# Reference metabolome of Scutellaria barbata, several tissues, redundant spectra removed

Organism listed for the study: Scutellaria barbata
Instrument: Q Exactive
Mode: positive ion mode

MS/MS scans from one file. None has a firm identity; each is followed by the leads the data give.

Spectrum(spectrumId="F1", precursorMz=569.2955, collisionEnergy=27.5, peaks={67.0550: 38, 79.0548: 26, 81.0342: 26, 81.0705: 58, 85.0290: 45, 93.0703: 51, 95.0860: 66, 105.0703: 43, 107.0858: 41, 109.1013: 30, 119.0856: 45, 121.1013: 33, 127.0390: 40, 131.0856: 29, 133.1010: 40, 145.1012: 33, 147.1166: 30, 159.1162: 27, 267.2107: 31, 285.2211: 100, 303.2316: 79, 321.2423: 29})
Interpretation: Small ions: 95.0860 C7H11+, 93.0703 C7H9+, 81.0705 C6H9+.

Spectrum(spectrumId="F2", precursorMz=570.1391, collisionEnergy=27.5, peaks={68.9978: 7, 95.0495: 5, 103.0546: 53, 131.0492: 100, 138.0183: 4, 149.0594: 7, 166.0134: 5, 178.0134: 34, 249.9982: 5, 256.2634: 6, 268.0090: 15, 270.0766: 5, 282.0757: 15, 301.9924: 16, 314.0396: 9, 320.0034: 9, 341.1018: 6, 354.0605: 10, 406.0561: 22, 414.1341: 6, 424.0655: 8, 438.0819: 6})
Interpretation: Main product ions: 406.0561 C21H12NO8+, 282.0757 C16H12NO4+, 131.0492 C9H7O+, 103.0546 C8H7+. Tentative composition C31H24NO10+. (p = 0.60)

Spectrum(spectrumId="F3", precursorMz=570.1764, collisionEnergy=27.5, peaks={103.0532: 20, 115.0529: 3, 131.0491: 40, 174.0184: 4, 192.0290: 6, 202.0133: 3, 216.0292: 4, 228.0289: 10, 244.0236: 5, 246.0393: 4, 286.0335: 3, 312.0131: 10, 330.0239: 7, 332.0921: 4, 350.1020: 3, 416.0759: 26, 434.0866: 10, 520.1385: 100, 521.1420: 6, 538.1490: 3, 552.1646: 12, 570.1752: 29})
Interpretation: C32H28NO9+; most likely C32H27NO9 as [M+H]+. No structure assigned. (p = 0.87)
